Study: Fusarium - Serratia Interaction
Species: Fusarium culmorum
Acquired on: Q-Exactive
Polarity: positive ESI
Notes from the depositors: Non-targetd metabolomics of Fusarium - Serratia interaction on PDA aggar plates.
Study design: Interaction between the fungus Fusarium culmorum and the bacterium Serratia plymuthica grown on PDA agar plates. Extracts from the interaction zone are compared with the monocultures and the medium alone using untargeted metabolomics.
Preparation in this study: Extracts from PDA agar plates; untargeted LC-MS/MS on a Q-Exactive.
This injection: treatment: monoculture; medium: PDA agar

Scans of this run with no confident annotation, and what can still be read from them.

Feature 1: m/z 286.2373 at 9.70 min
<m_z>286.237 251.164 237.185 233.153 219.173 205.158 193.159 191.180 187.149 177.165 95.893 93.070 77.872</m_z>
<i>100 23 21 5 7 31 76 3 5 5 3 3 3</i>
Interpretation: Best ion formula, uncertain: C16H32NO3+. Estimated probability 0.63.
Annotated peaks: 286.237 precursor | 237.185 C15H25O2+ loss of CH7NO | 205.158 C14H21O+ loss of C2H11NO2 | 193.159 C13H21O+ loss of C3H11NO2 | 191.180 C14H23+ loss of C2H9NO3 | 187.149 C14H19+ loss of C2H13NO3 | 177.165 C13H21+ | 93.070 C7H9+

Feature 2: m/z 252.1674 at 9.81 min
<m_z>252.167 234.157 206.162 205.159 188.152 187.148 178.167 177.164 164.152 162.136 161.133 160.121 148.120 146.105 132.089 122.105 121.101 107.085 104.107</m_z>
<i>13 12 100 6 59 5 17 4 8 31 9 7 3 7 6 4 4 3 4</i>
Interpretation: Mass differences fit H2O to 234.157, CH2O2 to 206.162, CH2O2 + H2O to 188.152, C2H2O3 to 178.167. Formula: undetermined. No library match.

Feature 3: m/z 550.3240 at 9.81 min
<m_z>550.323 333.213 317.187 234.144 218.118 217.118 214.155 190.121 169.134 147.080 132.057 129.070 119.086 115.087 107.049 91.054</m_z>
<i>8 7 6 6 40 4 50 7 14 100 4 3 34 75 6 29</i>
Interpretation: Best ion formula, uncertain: C27H44N5O7+. Estimated probability 0.66.
Annotated peaks: 550.323 precursor | 333.213 C14H29N4O5+ | 317.187 C18H25N2O3+ | 218.118 C13H16NO2+ | 214.155 C10H20N3O2+ | 169.134 C9H17N2O+ | 147.080 C10H11O+ | 119.086 C9H11+ | 115.087 C5H11N2O+ | 107.049 C7H7O+ | 91.054 C7H7+

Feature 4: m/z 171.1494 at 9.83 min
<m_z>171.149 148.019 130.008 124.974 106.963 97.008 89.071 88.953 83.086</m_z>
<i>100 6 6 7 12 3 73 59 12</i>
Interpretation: Likely formula C9H18N2O ([M+H]+, ion C9H19N2O+). This scan alone may not settle the call. Estimated probability 0.78.
Annotated peaks: 171.149 precursor | 89.071 C3H9N2O+ loss of C6H10 | 83.086 C6H11+ loss of C3H8N2O

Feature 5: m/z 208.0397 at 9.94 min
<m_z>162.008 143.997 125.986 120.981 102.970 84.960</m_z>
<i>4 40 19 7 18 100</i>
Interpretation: Reads as calcium adduct ion (CaC7H10N3O2+). Estimated probability 0.80.

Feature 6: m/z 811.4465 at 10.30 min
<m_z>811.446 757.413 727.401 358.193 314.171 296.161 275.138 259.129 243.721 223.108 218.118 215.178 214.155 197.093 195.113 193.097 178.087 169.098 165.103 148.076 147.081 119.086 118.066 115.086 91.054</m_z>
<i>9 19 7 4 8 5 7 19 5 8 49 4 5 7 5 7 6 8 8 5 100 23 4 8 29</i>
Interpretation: Mass differences fit 3 H2O to 757.413. By mass alone: 165.103 C9H13N2O+, 119.086 C9H11+, 115.086 C5H11N2O+, 91.054 C7H7+. Often a marker: 91.054 (benzyl or tropylium); isomers are possible. Formula: undetermined. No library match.

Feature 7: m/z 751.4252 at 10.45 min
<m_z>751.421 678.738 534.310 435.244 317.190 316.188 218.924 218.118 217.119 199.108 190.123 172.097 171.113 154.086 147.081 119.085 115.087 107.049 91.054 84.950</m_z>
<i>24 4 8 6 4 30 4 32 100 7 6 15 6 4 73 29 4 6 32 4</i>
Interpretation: By mass alone: 172.097 C8H14NO3+, 171.113 C8H15N2O2+, 119.085 C9H11+, 107.049 C7H7O+, 91.054 C7H7+. Often a marker: 91.054 (benzyl or tropylium); isomers are possible. Formula: undetermined. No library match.

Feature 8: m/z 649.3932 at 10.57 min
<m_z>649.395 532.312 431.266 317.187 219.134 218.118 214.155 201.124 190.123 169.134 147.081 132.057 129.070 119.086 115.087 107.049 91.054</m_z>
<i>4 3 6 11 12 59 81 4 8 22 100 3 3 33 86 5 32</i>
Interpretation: Best ion formula, uncertain: C32H53N6O8+. Estimated probability 0.59.
Annotated peaks: 649.395 precursor | 317.187 C18H25N2O3+ | 219.134 C9H19N2O4+ | 218.118 C13H16NO2+ | 214.155 C10H20N3O2+ | 190.123 C12H16NO+ | 169.134 C9H17N2O+ | 147.081 C10H11O+ | 119.086 C9H11+ | 115.087 C5H11N2O+ | 107.049 C7H7O+ | 91.054 C7H7+

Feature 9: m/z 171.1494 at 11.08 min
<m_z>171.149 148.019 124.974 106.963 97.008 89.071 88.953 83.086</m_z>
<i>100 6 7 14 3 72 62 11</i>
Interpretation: Likely formula C9H18N2O ([M+H]+, ion C9H19N2O+).

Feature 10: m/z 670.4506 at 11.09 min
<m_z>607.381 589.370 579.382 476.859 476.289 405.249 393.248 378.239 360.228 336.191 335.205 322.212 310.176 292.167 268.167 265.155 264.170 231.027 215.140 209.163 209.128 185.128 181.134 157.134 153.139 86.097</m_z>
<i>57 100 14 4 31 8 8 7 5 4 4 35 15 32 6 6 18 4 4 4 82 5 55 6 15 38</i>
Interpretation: By mass alone: 157.134 C8H17N2O+, 153.139 C9H17N2+, 86.097 C5H12N+. Often a marker: 86.097 (leucine or isoleucine immonium); isomers are possible. Formula: undetermined. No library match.

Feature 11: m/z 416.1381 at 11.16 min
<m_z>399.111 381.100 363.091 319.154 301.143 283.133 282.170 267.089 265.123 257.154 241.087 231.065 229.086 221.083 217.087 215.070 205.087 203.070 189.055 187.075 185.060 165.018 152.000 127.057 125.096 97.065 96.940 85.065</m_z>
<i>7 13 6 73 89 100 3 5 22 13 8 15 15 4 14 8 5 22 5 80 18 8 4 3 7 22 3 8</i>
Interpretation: Ion formula C18H26NO8S+; adduct and structure open. Class: Macrolides and analogues. Estimated probability 0.97.
Annotated peaks: 399.111 C18H23O8S+ loss of NH3 | 381.100 C18H21O7S+ loss of H2O + NH3 | 363.091 C18H19O6S+ loss of 2 H2O + NH3 | 319.154 C18H23O5+ loss of H3NO3S | 257.154 C17H21O2+ | 241.087 C15H13O3+ | 231.065 C13H11O4+ | 229.086 C14H13O3+ | 217.087 C13H13O3+ | 215.070 C13H11O3+ | 205.087 C12H13O3+ | 203.070 C12H11O3+ | 189.055 C11H9O3+ | 187.075 C12H11O2+ | 185.060 C12H9O2+ | 165.018 C8H5O4+ | 125.096 C8H13O+ | 97.065 C6H9O+ | 85.065 C5H9O+

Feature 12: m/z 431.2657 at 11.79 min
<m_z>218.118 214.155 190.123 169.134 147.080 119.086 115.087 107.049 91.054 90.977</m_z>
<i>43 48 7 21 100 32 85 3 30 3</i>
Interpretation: Likely formula C23H34N4O4 ([M+H]+, ion C23H35N4O4+). Estimated probability 0.73.
Annotated peaks: 218.118 C13H16NO2+ | 214.155 C10H20N3O2+ | 190.123 C12H16NO+ | 169.134 C9H17N2O+ | 147.080 C10H11O+ | 119.086 C9H11+ | 115.087 C5H11N2O+ | 91.054 C7H7+

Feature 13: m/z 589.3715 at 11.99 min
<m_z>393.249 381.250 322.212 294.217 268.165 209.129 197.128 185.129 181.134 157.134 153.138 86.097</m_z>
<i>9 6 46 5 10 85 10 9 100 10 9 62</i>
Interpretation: Best ion formula, uncertain: C30H49N6O6+. Estimated probability 0.51.
Annotated peaks: 393.249 C20H33N4O4+ | 381.250 C19H33N4O4+ | 322.212 C17H28N3O3+ | 268.165 C13H22N3O3+ | 209.129 C11H17N2O2+ | 197.128 C10H17N2O2+ | 185.129 C9H17N2O2+ | 181.134 C10H17N2O+ | 157.134 C8H17N2O+ | 153.138 C9H17N2+ | 86.097 C5H12N+

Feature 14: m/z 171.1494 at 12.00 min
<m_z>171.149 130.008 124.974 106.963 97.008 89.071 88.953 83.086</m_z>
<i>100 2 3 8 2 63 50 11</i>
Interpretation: Likely formula C9H18N2O ([M+H]+, ion C9H19N2O+). This scan alone may not settle the call. Estimated probability 0.78.
Annotated peaks: 171.149 precursor | 89.071 C3H9N2O+ loss of C6H10 | 83.086 C6H11+ loss of C3H8N2O

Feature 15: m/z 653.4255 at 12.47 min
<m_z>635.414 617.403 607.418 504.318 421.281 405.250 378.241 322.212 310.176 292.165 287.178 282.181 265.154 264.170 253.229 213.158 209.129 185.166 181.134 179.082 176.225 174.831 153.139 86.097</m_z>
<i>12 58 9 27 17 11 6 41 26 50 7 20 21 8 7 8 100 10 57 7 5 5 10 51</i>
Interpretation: Likely formula C32H56N6O8 ([M+H]+, ion C32H57N6O8+). Class: Carboxylic acids and derivatives. Estimated probability 0.77.
Annotated peaks: 635.414 C32H55N6O7+ loss of H2O | 617.403 C32H53N6O6+ loss of 2 H2O | 607.418 C31H55N6O6+ loss of CH2O2 | 504.318 C26H42N5O5+ | 322.212 C17H28N3O3+ | 310.176 C15H24N3O4+ | 292.165 C15H22N3O3+ | 282.181 C14H24N3O3+ | 265.154 C12H19N5O2+• | 209.129 C11H17N2O2+ | 185.166 C10H21N2O+ | 181.134 C10H17N2O+ | 179.082 C9H11N2O2+ | 153.139 C9H17N2+ | 86.097 C5H12N+

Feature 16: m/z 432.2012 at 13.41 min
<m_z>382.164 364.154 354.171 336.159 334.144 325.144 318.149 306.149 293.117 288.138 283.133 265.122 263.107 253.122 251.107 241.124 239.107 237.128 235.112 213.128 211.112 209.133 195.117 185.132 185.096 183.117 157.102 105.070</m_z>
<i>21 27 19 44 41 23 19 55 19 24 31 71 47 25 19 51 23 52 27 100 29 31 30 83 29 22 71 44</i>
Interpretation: Reads as calcium adduct ion (CaC17H34N3O7+). Estimated probability 0.72.

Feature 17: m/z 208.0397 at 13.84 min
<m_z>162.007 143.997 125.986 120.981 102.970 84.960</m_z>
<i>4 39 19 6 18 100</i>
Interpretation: Reads as calcium adduct ion (CaC7H10N3O2+). Estimated probability 0.80.

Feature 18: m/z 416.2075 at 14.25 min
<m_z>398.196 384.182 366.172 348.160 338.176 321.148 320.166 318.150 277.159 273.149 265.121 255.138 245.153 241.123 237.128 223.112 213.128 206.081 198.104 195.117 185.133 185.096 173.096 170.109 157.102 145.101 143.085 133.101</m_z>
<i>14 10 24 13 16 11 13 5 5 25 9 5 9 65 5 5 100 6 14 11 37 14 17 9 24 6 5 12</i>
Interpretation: [M+H]+ of C23H29NO6; a weak lead is CC=C(C=C(C)C=C(C)C=CC=C(C)C(=O)C1C(=O)NC2(O)CCOC12)C(=O)OC or something close to it. Class: Prenol lipids. Estimated probability 0.51.
Annotated peaks: 398.196 C23H28NO5+ loss of H2O | 384.182 C22H26NO5+ loss of CH4O | 348.160 C22H22NO3+ loss of CH8O3 | 338.176 C21H24NO3+ loss of C2H6O3 | 321.148 C21H21O3+ loss of C2H9NO3 | 320.166 C21H22NO2+ loss of C2H8O4 | 318.150 C21H20NO2+ loss of C2H10O4 | 277.159 C20H21O+ | 273.149 C17H21O3+ | 255.138 C17H19O2+ | 245.153 C16H21O2+ | 241.123 C16H17O2+ | 237.128 C17H17O+ | 223.112 C16H15O+ | 213.128 C15H17O+ | 206.081 C11H12NO3+ | 198.104 C14H14O+• | 195.117 C15H15+ | 185.133 C14H17+ | 185.096 C13H13O+ | 173.096 C12H13O+ | 157.102 C12H13+ | 145.101 C11H13+ | 143.085 C11H11+ | 133.101 C10H13+
Candidates for C23H29NO6 [M+H]+, with the chance of each: CC=C(C=C(C)C=C(C)C=CC=C(C)C(=O)C1C(=O)NC2(O)CCOC12)C(=O)OC, p=35% | none of these, p=65%

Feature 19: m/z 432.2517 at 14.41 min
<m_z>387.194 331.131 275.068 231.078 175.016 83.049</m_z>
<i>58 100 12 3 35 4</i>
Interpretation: Mass differences fit C2H7N to 387.194. Formula candidates: C21H39NO6P+ 0.48. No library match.
